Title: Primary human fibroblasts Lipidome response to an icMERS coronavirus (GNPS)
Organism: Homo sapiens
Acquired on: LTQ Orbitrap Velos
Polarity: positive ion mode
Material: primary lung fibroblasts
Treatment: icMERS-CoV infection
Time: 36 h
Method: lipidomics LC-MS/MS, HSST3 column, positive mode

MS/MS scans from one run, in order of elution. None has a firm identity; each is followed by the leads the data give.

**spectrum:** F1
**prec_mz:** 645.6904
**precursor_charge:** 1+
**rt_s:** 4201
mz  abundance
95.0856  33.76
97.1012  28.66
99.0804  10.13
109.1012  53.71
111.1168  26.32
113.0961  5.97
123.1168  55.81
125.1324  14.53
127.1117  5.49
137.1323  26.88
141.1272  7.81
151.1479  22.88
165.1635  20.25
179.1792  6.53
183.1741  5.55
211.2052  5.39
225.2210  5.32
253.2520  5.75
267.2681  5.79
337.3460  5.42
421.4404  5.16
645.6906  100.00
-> Ion formula probably C45H89O+. Estimated probability 0.56.
Assigned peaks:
  645.6906 precursor
  421.4404 C29H57O+
  337.3460 C23H45O+
  267.2681 C18H35O+
  253.2520 C17H33O+
  225.2210 C15H29O+
  211.2052 C14H27O+
  183.1741 C12H23O+
  179.1792 C13H23+
  165.1635 C12H21+
  151.1479 C11H19+
  141.1272 C9H17O+
  137.1323 C10H17+
  127.1117 C8H15O+
  125.1324 C9H17+
  123.1168 C9H15+
  113.0961 C7H13O+
  111.1168 C8H15+
  109.1012 C8H13+
  99.0804 C6H11O+
  97.1012 C7H13+
  95.0856 C7H11+

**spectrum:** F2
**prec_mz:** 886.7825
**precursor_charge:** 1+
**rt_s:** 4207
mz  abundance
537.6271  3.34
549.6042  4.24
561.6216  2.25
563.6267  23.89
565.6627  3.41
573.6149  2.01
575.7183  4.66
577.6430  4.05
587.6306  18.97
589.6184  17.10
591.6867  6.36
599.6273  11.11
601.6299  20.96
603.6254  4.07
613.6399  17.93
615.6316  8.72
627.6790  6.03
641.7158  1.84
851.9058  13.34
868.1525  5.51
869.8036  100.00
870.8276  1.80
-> Ion formula probably C56H104NO6+. Much of the strong signal is not assigned to this ion.

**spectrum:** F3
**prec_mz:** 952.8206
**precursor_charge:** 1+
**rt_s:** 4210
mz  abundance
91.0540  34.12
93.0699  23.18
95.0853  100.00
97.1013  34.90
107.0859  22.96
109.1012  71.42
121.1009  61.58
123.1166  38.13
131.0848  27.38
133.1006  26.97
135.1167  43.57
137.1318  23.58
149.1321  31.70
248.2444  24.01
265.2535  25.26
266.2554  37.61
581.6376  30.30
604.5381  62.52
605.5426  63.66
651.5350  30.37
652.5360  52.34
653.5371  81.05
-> The ion is C61H108NO6+. Likely class: Glycerolipids. The selected precursor is its M+2 isotope peak. Estimated probability 0.91.

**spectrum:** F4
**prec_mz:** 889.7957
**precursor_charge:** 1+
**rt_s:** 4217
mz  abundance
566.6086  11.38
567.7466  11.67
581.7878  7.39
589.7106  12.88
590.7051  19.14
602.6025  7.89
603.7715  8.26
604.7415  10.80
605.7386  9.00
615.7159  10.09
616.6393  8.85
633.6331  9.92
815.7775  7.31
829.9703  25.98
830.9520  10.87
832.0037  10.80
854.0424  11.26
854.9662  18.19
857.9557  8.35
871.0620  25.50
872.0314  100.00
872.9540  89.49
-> Ion formula probably C55H105N2O6+. Another ion of the same compound would help confirm this.

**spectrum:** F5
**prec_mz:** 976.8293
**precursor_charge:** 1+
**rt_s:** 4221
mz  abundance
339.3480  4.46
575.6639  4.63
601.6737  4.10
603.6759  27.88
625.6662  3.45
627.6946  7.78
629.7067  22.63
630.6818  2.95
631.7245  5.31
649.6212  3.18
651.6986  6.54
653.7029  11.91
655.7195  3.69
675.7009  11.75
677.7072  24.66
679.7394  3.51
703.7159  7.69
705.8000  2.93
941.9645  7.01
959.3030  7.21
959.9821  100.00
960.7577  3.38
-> Ion formula probably C63H110NO6+. A better scan would help confirm this. Much of the strong signal is not assigned to this ion.

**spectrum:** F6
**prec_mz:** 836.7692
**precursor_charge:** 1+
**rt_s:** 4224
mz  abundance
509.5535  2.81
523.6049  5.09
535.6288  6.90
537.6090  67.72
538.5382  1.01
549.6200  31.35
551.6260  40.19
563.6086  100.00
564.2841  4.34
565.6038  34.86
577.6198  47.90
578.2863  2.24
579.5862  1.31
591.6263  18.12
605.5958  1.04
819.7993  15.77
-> The ion is C52H102NO6+. A better scan would help confirm this.

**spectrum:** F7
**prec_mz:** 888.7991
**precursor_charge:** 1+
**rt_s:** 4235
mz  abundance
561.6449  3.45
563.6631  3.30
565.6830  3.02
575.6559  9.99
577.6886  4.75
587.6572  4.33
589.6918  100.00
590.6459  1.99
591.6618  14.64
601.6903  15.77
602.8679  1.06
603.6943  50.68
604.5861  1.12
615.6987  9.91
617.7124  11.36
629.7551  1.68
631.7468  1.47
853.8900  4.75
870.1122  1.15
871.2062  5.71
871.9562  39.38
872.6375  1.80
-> Ion formula probably C56H106NO6+.

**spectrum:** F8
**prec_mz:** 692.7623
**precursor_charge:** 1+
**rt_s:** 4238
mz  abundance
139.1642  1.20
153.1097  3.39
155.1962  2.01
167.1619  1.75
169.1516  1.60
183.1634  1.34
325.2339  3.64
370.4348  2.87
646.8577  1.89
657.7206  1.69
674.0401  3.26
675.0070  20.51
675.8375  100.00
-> Reads as inorganic or metal-containing ion. A better scan would help confirm this. Estimated probability 0.77.

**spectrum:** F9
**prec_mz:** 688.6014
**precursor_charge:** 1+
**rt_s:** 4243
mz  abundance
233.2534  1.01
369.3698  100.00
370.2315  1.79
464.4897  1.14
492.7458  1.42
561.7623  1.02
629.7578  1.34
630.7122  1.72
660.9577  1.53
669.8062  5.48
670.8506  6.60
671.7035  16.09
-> Ion formula probably C47H78NO2+. A better scan would help confirm this.

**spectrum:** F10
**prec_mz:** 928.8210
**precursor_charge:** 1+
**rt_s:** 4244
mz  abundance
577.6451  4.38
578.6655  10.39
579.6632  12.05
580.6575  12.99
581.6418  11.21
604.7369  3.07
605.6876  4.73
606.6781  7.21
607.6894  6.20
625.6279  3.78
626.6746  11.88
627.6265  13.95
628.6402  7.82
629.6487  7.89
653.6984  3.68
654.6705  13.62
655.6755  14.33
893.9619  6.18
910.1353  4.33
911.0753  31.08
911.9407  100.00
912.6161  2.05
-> Ion formula probably C59H108NO6+. The selected precursor is its M+2 isotope peak.

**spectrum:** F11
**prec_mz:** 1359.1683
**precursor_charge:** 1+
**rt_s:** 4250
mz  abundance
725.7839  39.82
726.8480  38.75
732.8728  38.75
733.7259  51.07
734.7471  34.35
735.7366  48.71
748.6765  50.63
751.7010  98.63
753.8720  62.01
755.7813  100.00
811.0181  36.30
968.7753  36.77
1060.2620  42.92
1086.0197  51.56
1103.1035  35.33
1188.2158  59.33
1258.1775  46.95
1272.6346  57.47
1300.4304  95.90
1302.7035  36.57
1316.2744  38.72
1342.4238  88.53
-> Ion formula probably C94H152NO4+. Another ion of the same compound would help confirm this. Much of the strong signal is not assigned to this ion.

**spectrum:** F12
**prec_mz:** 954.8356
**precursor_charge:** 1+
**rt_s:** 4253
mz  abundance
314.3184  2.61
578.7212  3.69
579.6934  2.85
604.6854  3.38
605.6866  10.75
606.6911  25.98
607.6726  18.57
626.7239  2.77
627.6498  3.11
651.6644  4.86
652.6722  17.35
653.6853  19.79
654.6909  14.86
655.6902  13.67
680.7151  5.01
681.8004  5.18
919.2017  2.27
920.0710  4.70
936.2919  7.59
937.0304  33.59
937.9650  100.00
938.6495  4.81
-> Ion formula probably C61H110NO6+. The selected precursor is its M+2 isotope peak.

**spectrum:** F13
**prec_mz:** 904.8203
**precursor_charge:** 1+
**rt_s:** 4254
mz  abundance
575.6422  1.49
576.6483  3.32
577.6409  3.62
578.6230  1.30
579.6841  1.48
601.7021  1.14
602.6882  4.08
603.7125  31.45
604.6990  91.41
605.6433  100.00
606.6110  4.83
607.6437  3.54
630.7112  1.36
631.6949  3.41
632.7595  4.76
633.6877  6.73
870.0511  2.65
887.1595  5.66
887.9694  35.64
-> Ion formula probably C57H108NO6+. The selected precursor is its M+2 isotope peak.

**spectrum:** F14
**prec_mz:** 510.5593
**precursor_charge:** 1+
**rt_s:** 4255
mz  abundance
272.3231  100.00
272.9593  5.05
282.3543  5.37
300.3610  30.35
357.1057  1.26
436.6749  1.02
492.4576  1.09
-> The ion is C34H72NO+. A better scan would help confirm this. Much of the strong signal is not assigned to this ion.

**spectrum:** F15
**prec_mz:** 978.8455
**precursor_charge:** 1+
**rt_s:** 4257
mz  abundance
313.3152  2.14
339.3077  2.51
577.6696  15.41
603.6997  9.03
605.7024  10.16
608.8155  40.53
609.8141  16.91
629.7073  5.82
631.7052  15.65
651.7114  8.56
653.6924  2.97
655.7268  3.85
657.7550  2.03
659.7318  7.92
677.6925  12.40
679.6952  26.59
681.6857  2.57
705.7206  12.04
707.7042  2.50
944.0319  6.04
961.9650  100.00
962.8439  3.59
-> Ion formula probably C63H112NO6+.

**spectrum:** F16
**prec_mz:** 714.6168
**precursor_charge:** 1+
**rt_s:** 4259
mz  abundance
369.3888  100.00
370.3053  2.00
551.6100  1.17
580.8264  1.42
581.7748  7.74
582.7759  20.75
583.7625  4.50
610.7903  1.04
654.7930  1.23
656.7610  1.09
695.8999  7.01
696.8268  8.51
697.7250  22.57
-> Ion formula probably C49H80NO2+. A better scan would help confirm this. Much of the strong signal is not assigned to this ion.

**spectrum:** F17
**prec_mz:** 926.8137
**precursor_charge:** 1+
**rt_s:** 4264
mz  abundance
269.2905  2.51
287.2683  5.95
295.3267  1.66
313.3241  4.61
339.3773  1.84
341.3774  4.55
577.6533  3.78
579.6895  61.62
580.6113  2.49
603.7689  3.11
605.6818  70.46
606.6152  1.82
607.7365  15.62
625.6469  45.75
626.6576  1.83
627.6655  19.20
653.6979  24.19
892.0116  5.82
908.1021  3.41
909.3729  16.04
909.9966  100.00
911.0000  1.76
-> Ion formula probably C59H108NO6+.

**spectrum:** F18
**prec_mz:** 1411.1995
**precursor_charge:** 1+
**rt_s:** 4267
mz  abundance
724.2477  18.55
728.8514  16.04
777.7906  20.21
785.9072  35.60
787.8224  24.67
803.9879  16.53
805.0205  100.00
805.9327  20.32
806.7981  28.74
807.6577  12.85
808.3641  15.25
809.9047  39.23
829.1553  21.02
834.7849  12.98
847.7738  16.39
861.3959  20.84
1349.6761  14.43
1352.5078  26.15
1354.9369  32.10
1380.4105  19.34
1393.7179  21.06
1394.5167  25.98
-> Ion formula probably C98H156NO4+. Another ion of the same compound would help confirm this. Much of the strong signal is not assigned to this ion.

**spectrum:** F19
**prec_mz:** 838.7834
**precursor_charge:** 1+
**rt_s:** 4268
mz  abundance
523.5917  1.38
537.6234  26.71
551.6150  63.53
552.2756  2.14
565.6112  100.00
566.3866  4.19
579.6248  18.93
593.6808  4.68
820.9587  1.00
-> The ion is C52H104NO6+. A better scan would help confirm this.

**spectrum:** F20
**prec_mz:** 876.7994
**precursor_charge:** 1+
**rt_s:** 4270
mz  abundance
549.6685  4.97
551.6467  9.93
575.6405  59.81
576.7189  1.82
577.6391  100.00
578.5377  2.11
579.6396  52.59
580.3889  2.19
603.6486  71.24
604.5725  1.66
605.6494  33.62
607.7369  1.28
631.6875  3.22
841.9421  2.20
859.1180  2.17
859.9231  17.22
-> Ion formula probably C55H106NO6+.

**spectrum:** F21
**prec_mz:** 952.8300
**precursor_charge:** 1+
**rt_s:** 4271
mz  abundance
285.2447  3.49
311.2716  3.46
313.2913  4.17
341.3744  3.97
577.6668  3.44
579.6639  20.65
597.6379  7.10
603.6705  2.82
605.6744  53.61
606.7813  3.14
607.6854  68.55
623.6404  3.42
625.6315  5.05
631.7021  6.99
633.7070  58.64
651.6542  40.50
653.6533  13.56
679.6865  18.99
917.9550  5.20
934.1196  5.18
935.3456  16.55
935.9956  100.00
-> Ion formula probably C61H110NO6+.

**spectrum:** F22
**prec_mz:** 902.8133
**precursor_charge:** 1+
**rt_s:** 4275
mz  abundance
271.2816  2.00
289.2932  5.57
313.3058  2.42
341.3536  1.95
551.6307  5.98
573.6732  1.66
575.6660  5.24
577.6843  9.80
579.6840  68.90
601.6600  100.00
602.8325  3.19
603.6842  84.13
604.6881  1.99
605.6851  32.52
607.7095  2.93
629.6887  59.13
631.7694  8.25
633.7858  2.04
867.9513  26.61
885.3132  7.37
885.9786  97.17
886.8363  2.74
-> The ion is C57H108NO6+. A better scan would help confirm this.
